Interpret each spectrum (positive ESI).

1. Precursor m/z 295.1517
**above 40% of base peak** 295.152 [precursor], 237.110 [C11H18NaO4+], 195.099 [C9H16NaO3+], 123.042
**10-40%** 181.084 [C8H14NaO3+], 179.068 [C8H12NaO3+], 158.964, 149.024, 123.080, 90.977
Best ion formula, uncertain: C14H24NaO5+. Confidence 0.58. Retention 9.9 min.

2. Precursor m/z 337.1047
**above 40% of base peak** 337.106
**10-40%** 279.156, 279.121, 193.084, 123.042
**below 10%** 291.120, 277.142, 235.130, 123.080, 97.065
Small ions: 97.065 C6H9O+. No formula scored well. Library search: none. Retention 10.0 min.

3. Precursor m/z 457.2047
**above 40% of base peak** 137.057 [C6H10NaO2+], 123.042
**10-40%** 457.205 [precursor], 327.142 [C14H24NaO7+], 267.121 [C12H20NaO5+], 237.110 [C11H18NaO4+], 197.079 [C8H14NaO4+], 193.084 [C9H14NaO3+], 179.068 [C8H12NaO3+], 121.063 [C6H10NaO+]
Likely formula C20H34O10 ([M+Na]+, ion C20H34NaO10+). Confidence 0.84. Retention 10.0 min.

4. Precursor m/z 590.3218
**above 40% of base peak** 531.249 [C27H41NaO7P+], 104.107 [C5H14NO+]
**10-40%** 590.322 [precursor], 146.982 [C2H5NaO4P+], 86.097 [C5H12N+]
**below 10%** 290.149 [C11H26NNaO4P+], 289.144 [C17H21O4+], 123.081, 99.044 [C5H7O2+], 97.065 [C6H9O+]
A weak lead: LPC 22:6, C30H50NO7P, [M+Na]+. Confidence 0.66. Retention 10.0 min.

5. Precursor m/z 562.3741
**above 40% of base peak** 562.377 [precursor], 104.107 [C5H14NO+]
**10-40%** 132.102 [C6H14NO2+]
**below 10%** 178.108 [C7H16NO4+], 123.081, 115.075, 99.044, 97.065, 95.086, 86.097 [C5H12N+]
Best ion formula, uncertain: C32H52NO7+. Confidence 0.85. Retention 10.0 min.

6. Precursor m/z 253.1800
**above 40% of base peak** 197.117 [C11H17O3+]
**10-40%** 239.164 [C14H23O3+], 165.091 [C10H13O2+], 147.081, 123.042
**below 10%** 253.180 [precursor], 221.154 [C14H21O2+], 183.102 [C10H15O3+], 137.096 [C9H13O+], 119.086 [C9H11+]
Likely formula C15H24O3 ([M+H]+, ion C15H25O3+). Confidence 0.89. Retention 10.1 min.

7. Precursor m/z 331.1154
**above 40% of base peak** 331.116 [precursor]
**below 10%** 169.086 [C9H13O3+], 153.053 [C6H10NaO3+], 123.080, 123.042, 121.102 [C9H13+], 113.060 [C6H9O2+], 109.101 [C8H13+], 107.085 [C8H11+], 97.065 [C6H9O+]
Best ion formula, uncertain: C16H20NaO6+. Confidence 0.83. Retention 10.1 min.
Structure candidates for C16H20O6 [M+Na]+, most likely first: diethyl 2-[(2,5-dimethoxyphenyl)methylidene]propanedioate, CCOC(=O)C(=Cc1cc(OC)ccc1OC)C(=O)OCC 34%; COc1ccc(C=CC(=O)OC2CCC(O)C2O)cc1OC 5%; CCCCC(=CC1=C(C)C(=O)C(OC)=C(OC)C1=O)C(=O)O 4%; not listed 57%

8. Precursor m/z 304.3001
**above 40% of base peak** 304.300 [precursor], 91.054 [C7H7+]
**10-40%** 212.237 [C14H30N+]
**below 10%** 169.086, 127.075, 123.081, 113.060, 101.060, 99.044, 97.065
Benzododecinium, CCCCCCCCCCCC[N+](C)(C)Cc1ccccc1 or a close isomer (C21H38N, [M]+). A better scan would help confirm this. Confidence 0.90. Retention 10.1 min.
Structure candidates for C21H38N [M]+, most likely first: Benzododecinium, CCCCCCCCCCCC[N+](C)(C)Cc1ccccc1 90%; not listed 10%

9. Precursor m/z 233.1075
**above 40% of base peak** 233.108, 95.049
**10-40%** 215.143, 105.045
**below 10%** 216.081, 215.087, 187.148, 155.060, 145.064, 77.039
Likely formula C16H12N2 ([M+H]+, ion C16H13N2+). Retention 10.1 min.

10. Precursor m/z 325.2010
**above 40% of base peak** 237.112 [C13H17O4+], 209.117 [C12H17O3+]
**10-40%** 269.138 [C14H21O5+]
**below 10%** 325.201 [precursor], 293.175 [C17H25O4+], 191.107 [C12H15O2+], 181.050 [C9H9O4+], 153.055 [C8H9O3+], 115.039, 111.044 [C6H7O2+]
Likely formula C18H28O5 ([M+H]+, ion C18H29O5+). Confidence 0.84. Retention 10.1 min.

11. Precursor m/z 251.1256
**above 40% of base peak** 251.126 [precursor], 193.084 [C9H14NaO3+]
**below 10%** 191.143, 145.101, 123.080, 123.042, 109.101, 109.065, 97.065, 95.086
Likely formula C12H20O4 ([M+Na]+, ion C12H20NaO4+). Confidence 0.72. Retention 10.1 min.

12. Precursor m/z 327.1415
**above 40% of base peak** 327.141 [precursor], 197.078 [C8H14NaO4+], 137.057 [C6H10NaO2+], 123.042
**10-40%** 253.104 [C11H18NaO5+], 155.106 [C9H15O2+], 125.021 [C4H6NaO3+], 121.063 [C6H10NaO+], 109.101 [C8H13+], 97.101 [C7H13+]
Best ion formula, uncertain: C14H24NaO7+. Confidence 0.62. Retention 10.2 min.

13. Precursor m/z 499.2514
**above 40% of base peak** 237.110 [C11H18NaO4+], 226.952, 158.964, 123.042, 90.977
**10-40%** 499.251 [precursor], 295.151 [C14H24NaO5+], 197.079 [C8H14NaO4+], 181.083 [C8H14NaO3+], 137.057 [C6H10NaO2+]
Best ion formula, uncertain: C23H40NaO10+. Confidence 0.75. Retention 10.2 min.

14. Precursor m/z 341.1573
**above 40% of base peak** 341.158 [precursor], 137.057 [C6H10NaO2+], 123.042
**10-40%** 267.120 [C12H20NaO5+], 237.109 [C11H18NaO4+], 211.094 [C9H16NaO4+], 209.079 [C9H14NaO4+], 193.083 [C9H14NaO3+], 183.063 [C7H12NaO4+], 123.080
Likely formula C15H26O7 ([M+Na]+, ion C15H26NaO7+). Confidence 0.74. Retention 10.2 min.

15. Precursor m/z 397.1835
**above 40% of base peak** 397.181 [precursor], 379.315, 237.110 [C11H18NaO4+], 209.078 [C9H14NaO4+], 123.042
**10-40%** 267.120 [C12H20NaO5+], 207.100 [C10H16NaO3+], 193.084 [C9H14NaO3+], 137.057 [C6H10NaO2+], 121.063 [C6H10NaO+]
Likely formula C18H30O8 ([M+Na]+, ion C18H30NaO8+). Confidence 0.88. Retention 10.2 min.

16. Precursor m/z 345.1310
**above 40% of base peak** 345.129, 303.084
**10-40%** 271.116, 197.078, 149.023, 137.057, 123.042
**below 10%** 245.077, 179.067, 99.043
Neutral losses: C3H6 to 303.084. Candidate ion formulas, none certain: C17H20F3O4+ 0.09; C17H22NaO6+ 0.09. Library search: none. Retention 10.3 min.

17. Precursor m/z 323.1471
**above 40% of base peak** 323.147 [precursor]
**10-40%** 265.105 [C12H18NaO5+], 235.131 [C12H20NaO3+], 149.023 [C8H5O3+], 91.054 [C7H7+]
**below 10%** 209.078 [C9H14NaO4+], 198.127, 193.084 [C9H14NaO3+], 177.089 [C9H14NaO2+], 123.042
Likely formula C15H24O6 ([M+Na]+, ion C15H24NaO6+). Confidence 0.83. Retention 10.3 min.

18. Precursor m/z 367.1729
**above 40% of base peak** 367.173 [precursor], 237.110 [C11H18NaO4+], 179.068 [C8H12NaO3+], 137.057 [C6H10NaO2+], 123.042
**10-40%** 349.274, 309.168 [C15H26NaO5+], 293.135 [C14H22NaO5+], 193.084 [C9H14NaO3+], 121.063 [C6H10NaO+]
Likely formula C17H28O7 ([M+Na]+, ion C17H28NaO7+). Confidence 0.84. Retention 10.3 min.

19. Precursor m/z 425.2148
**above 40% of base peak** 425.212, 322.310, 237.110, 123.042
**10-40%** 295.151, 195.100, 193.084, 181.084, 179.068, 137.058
No formula scored well. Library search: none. Retention 10.3 min.

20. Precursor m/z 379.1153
**above 40% of base peak** 163.075 [C10H11O2+], 105.034 [C7H5O+]
**10-40%** 379.116 [precursor], 311.126
**below 10%** 321.239, 321.132, 291.156, 193.084, 142.938, 123.042
Likely formula C20H20O6 ([M+Na]+, ion C20H20NaO6+). Confidence 0.77. Retention 10.4 min.
Structure candidates for C20H20O6 [M+Na]+, most likely first: CC(COC(=O)C(C)OC(=O)c1ccccc1)OC(=O)c1ccccc1 (in silico) 6%; CC(COC(=O)c1ccccc1)OC(=O)C(C)OC(=O)c1ccccc1 (in silico) 4%; not listed 90%

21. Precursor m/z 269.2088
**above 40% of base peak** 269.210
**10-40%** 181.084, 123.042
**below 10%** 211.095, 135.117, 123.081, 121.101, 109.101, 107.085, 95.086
No formula scored well. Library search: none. Retention 10.4 min.

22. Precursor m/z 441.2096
**above 40% of base peak** 237.110 [C11H18NaO4+], 123.042
**10-40%** 311.147 [C14H24NaO6+], 251.125 [C12H20NaO4+], 197.079 [C8H14NaO4+], 193.085 [C9H14NaO3+], 181.084 [C8H14NaO3+], 179.068 [C8H12NaO3+], 137.057 [C6H10NaO2+], 121.062 [C6H10NaO+]
Likely formula C20H34O9 ([M+Na]+, ion C20H34NaO9+). Confidence 0.86. Retention 10.4 min.

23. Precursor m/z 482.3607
**above 40% of base peak** 104.107 [C5H14NO+]
**10-40%** 482.361 [precursor], 184.073 [C5H15NO4P+], 86.097 [C5H12N+]
**below 10%** 167.980, 140.068, 125.000 [C2H6O4P+], 123.042
Probably LPC O-16:0, C24H52NO6P, as [M+H]+. Confidence 0.84. Retention 10.4 min.

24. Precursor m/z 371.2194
**above 40% of base peak** 371.219 [precursor]
**10-40%** 223.094 [C10H16NaO4+], 209.078 [C9H14NaO4+], 123.042
**below 10%** 197.079 [C8H14NaO4+], 137.057 [C6H10NaO2+], 123.117 [C9H15+], 123.081, 109.101 [C8H13+], 97.065 [C6H9O+]
Likely formula C21H32O4 ([M+Na]+, ion C21H32NaO4+). Confidence 0.72. Retention 10.4 min.

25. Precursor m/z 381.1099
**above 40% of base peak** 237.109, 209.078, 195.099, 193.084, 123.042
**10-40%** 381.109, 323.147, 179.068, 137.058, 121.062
No formula scored well. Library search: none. Retention 10.5 min.

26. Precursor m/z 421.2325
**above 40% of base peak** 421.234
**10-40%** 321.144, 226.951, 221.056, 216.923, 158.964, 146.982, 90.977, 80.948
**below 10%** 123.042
[M+Na]+ of C18H39O7P, probably Tri(butoxyethyl)phosphate, CCCCOCCOP(=O)(OCCOCCCC)OCCOCCCC. Retention 10.5 min.

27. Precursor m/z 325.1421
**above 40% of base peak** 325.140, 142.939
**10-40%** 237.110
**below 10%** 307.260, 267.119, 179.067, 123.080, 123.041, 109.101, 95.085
Small ions: 109.101 C8H13+, 95.085 C7H11+. No formula scored well. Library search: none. Retention 10.5 min.

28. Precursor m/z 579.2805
**above 40% of base peak** 353.266 [C19H38NaO4+]
**10-40%** 579.278 [precursor], 230.993
**below 10%** 341.052 [C9H18NaO10S+], 249.004, 212.984, 149.021, 137.057, 123.042, 115.037 [C3H8NaO3+]
Probably SQMG 16:0, C25H48O11S, as [M+Na]+. Confidence 0.73. Retention 10.5 min.

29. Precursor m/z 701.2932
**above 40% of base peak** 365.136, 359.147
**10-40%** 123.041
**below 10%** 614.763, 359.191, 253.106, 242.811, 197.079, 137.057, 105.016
Candidate ion formulas, none certain: C38H46NaO11+ 0.48. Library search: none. Retention 10.5 min.

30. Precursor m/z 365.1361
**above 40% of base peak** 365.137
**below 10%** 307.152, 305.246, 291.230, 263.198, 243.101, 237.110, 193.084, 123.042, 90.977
Best ion formula, uncertain: C20H22NaO5+. A better scan would help confirm this. Retention 10.6 min.

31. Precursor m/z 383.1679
**above 40% of base peak** 137.057 [C6H10NaO2+], 123.042, 121.063 [C6H10NaO+]
**10-40%** 383.166 [precursor], 315.191, 295.151 [C14H24NaO5+], 253.105 [C11H18NaO5+], 237.110 [C11H18NaO4+], 195.100 [C9H16NaO3+], 179.068 [C8H12NaO3+]
Likely formula C17H28O8 ([M+Na]+, ion C17H28NaO8+). Confidence 0.82. Retention 10.6 min.

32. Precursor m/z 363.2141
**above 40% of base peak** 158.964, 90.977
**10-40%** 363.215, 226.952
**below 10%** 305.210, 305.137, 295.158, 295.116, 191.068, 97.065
The ion is C19H32NaO5+. Another ion of the same compound would help confirm this. Some main peaks are unassigned, so the spectrum may be mixed. Retention 10.6 min.

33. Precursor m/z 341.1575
**above 40% of base peak** 341.157 [precursor], 123.042
**10-40%** 267.120 [C12H20NaO5+], 237.110 [C11H18NaO4+], 211.095 [C9H16NaO4+], 209.079 [C9H14NaO4+], 193.084 [C9H14NaO3+], 183.062 [C7H12NaO4+], 179.068 [C8H12NaO3+], 137.057 [C6H10NaO2+]
Likely formula C15H26O7 ([M+Na]+, ion C15H26NaO7+). Confidence 0.75. Retention 10.6 min.

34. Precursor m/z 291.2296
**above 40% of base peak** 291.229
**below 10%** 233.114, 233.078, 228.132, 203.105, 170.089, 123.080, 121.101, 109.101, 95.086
Best ion formula, uncertain: C17H32NaO2+. Another ion of the same compound would help confirm this. Retention 10.6 min.

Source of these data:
Source given for the study: Coral
Acquired on: Q Exactive
Data set: Coral Organelles
